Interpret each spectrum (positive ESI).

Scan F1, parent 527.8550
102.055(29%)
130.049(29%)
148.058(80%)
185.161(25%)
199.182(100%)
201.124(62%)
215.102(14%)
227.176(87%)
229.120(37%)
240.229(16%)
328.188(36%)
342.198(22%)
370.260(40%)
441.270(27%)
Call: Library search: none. No confident formula. Fragments with one fitting formula: 130.049 C5H8NO3+, 102.055 C4H8NO2+. Eluted at 7.1 min.

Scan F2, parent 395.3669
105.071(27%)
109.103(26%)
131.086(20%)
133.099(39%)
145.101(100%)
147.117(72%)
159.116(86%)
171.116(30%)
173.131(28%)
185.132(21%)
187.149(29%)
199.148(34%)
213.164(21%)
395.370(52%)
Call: Ion formula probably C29H47+. Likely class: Steroids and steroid derivatives. Eluted at 7.2 min.
Chance of each structure: Ikshusterol, CCC(CCC(C)C1CCC2C3C(O)C=C4CC(O)CCC4(C)C3CCC12C)C(C)C as [M+H-2H2O]+, p=0.19; Stigmast-4-ene-3,6-diol, CCC(CCC(C)C1CCC2C3CC(O)C4=CC(O)CCC4(C)C3CCC12C)C(C)C as [M+H-2H2O]+, p=0.04; CCC(CCC(C)C1CCC2C3C=CC4=CC=CCC4(C)C3CCC12C)C(C)C as [M+H]+, p=0.04; none of these, p=0.73
Peak formulas, by exact mass: 131.086: C10H11+; 145.101: C11H13+; 147.117: C11H15+; 159.116: C12H15+; 171.116: C13H15+; 173.131: C13H17+; 185.132: C14H17+; 187.149: C14H19+; 199.148: C15H19+; 213.164: C16H21+; 395.370: C29H47+ precursor

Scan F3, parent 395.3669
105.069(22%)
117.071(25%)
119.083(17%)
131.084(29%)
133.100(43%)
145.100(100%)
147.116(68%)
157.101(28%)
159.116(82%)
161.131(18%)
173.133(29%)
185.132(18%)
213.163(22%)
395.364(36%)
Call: Ion formula probably C29H47+. Likely class: Steroids and steroid derivatives. Eluted at 7.2 min.
Chance of each structure: Ikshusterol, CCC(CCC(C)C1CCC2C3C(O)C=C4CC(O)CCC4(C)C3CCC12C)C(C)C as [M+H-2H2O]+, p=0.19; Stigmast-4-ene-3,6-diol, CCC(CCC(C)C1CCC2C3CC(O)C4=CC(O)CCC4(C)C3CCC12C)C(C)C as [M+H-2H2O]+, p=0.04; CCC(CCC(C)C1CCC2C3C=CC4=CC=CCC4(C)C3CCC12C)C(C)C as [M+H]+, p=0.04; none of these, p=0.73
Peak formulas, by exact mass: 105.069: C8H9+; 117.071: C9H9+; 131.084: C10H11+; 133.100: C10H13+; 145.100: C11H13+; 147.116: C11H15+; 157.101: C12H13+; 159.116: C12H15+; 161.131: C12H17+; 173.133: C13H17+; 185.132: C14H17+; 213.163: C16H21+; 395.364: C29H47+ precursor

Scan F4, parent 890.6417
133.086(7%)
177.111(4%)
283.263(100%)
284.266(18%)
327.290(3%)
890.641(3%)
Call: Likely CCCCCCCCCCCCCCCC(=O)OCCOCCOCCOCCOCCOCCOCCOCCOCCOCCOCCOCCOCCOCCO or a close isomer (C44H88O16, [M+NH4]+). Eluted at 7.5 min.
Chance of each structure for C44H88O16 [M+NH4]+: CCCCCCCCCCCCCCCC(=O)OCCOCCOCCOCCOCCOCCOCCOCCOCCOCCOCCOCCOCCOCCO, p=0.72; none of these, p=0.28
Peak formulas, by exact mass: 133.086: C6H13O3+; 177.111: C8H17O4+; 283.263: C18H35O2+; 890.641: C44H92NO16+ precursor

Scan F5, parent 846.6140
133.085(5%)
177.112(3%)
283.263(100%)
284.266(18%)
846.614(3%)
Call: Likely CCCCCCCCCCCCCCCC(=O)OCCOCCOCCOCCOCCOCCOCCOCCOCCOCCOCCOCCOCCO or a close isomer (C42H84O15, [M+NH4]+). Likely class: Fatty Acyls. Eluted at 7.5 min.
Chance of each structure for C42H84O15 [M+NH4]+: CCCCCCCCCCCCCCCC(=O)OCCOCCOCCOCCOCCOCCOCCOCCOCCOCCOCCOCCOCCO, p=0.73; none of these, p=0.27
Peak formulas, by exact mass: 133.085: C6H13O3+; 283.263: C18H35O2+; 846.614: C42H88NO15+ precursor

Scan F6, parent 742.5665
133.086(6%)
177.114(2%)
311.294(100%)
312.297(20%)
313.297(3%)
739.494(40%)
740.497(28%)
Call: [M+NH4]+ of C38H76O12; a weak lead is CCCCCCCCCCCCCCCCCC(=O)OCCOCCOCCOCCOCCOCCOCCOCCOCCOCCO or something close to it. Likely class: Fatty Acyls. Eluted at 8.2 min.
Chance of each structure for C38H76O12 [M+NH4]+: CCCCCCCCCCCCCCCCCC(=O)OCCOCCOCCOCCOCCOCCOCCOCCOCCOCCO, p=0.65; none of these, p=0.35
Peak formulas, by exact mass: 133.086: C6H13O3+; 311.294: C20H39O2+

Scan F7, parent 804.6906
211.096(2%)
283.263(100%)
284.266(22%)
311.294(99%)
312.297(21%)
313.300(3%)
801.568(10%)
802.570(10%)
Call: Likely CCCCCCCCCCCCCCCCCC(=O)OCCOCCOCCOCCOCCOCCOC(=O)CCCCCCCCCCCCCCC or a close isomer (C46H90O9, [M+NH4]+). Eluted at 9.0 min.
Chance of each structure for C46H90O9 [M+NH4]+: CCCCCCCCCCCCCCCCCC(=O)OCCOCCOCCOCCOCCOCCOC(=O)CCCCCCCCCCCCCCC, p=0.73; none of these, p=0.27
Peak formulas, by exact mass: 283.263: C18H35O2+; 311.294: C20H39O2+

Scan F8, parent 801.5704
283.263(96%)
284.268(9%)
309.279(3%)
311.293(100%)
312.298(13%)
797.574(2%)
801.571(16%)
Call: Ion formula probably C42H82NaO12+. This ion alone may not settle the call. Eluted at 9.0 min.
Peak formulas, by exact mass: 283.263: C18H35O2+; 311.293: C20H39O2+

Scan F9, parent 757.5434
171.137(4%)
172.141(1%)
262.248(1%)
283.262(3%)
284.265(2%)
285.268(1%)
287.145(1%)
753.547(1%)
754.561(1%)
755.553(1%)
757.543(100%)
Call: Composition C40H78NaO11+; not identified further. This ion alone may not settle the call. Eluted at 9.0 min.

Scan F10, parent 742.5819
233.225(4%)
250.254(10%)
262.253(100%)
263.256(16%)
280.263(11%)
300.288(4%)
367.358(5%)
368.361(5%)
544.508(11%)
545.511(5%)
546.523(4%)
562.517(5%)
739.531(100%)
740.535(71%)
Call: Composition C42H80NO9+; not identified further. Much of the strong signal is not assigned to this ion. Eluted at 9.1 min.

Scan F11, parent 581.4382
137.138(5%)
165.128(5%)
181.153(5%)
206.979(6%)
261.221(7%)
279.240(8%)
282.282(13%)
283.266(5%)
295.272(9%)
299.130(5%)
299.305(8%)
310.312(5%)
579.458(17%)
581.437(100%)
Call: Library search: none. No confident formula. Fragments with one fitting formula: 165.128 C11H17O+. Eluted at 9.2 min.

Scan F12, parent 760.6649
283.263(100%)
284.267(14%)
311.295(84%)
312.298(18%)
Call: Likely CCCCCCCCCCCCCCCCCC(=O)OCCOCCOCCOCCOCCOC(=O)CCCCCCCCCCCCCCC or a close isomer (C44H86O8, [M+NH4]+). Likely class: Glycerolipids. Eluted at 9.4 min.
Chance of each structure for C44H86O8 [M+NH4]+: CCCCCCCCCCCCCCCCCC(=O)OCCOCCOCCOCCOCCOC(=O)CCCCCCCCCCCCCCC, p=0.78; none of these, p=0.22
Peak formulas, by exact mass: 283.263: C18H35O2+; 311.295: C20H39O2+

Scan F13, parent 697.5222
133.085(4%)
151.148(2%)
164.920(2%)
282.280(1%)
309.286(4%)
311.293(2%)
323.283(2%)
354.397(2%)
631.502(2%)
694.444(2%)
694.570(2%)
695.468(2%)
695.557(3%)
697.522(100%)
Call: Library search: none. No confident formula. Fragments with one fitting formula: 151.148 C11H19+. Eluted at 9.5 min.

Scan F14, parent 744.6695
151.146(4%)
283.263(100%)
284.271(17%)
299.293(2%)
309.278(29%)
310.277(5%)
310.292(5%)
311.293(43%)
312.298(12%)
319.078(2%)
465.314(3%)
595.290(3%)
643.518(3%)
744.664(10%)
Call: Ion formula probably C44H90NO7+. Eluted at 9.7 min.
Chance of each structure for C44H86O7 [M+NH4]+: CCCCCCCCCCCCCCCCCC(=O)OCCOCCOCCOCCOC(=O)CCCCCCCCCCCCCCCCC, p=0.39; CC(C)CCCCCCCCCCCCCCC(=O)OCCOCCOCCOCCOC(=O)CCCCCCCCCCCCCCC(C)C, p=0.10; CCCCCCCCC=CCCCCCCCCOCCOCCOCCOCCOCCOC(=O)CCCCCCCCCCCCCCC (in silico), p=0.03; none of these, p=0.48
Peak formulas, by exact mass: 283.263: C18H35O2+; 309.278: C20H37O2+; 311.293: C20H39O2+; 744.664: C44H90NO7+ precursor

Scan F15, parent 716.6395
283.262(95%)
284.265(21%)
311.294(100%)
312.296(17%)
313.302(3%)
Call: Likely CCCCCCCCCCCCCCCCCC(=O)OCCOCCOCCOCCOC(=O)CCCCCCCCCCCCCCC or a close isomer (C42H82O7, [M+NH4]+). Likely class: Glycerolipids. Eluted at 9.8 min.
Chance of each structure for C42H82O7 [M+NH4]+: CCCCCCCCCCCCCCCCCC(=O)OCCOCCOCCOCCOC(=O)CCCCCCCCCCCCCCC, p=0.79; none of these, p=0.21
Peak formulas, by exact mass: 283.262: C18H35O2+; 311.294: C20H39O2+

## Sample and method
Species: Actinomycetes
Dataset: T ISH SEVEN STRAIN MODELLING
Repository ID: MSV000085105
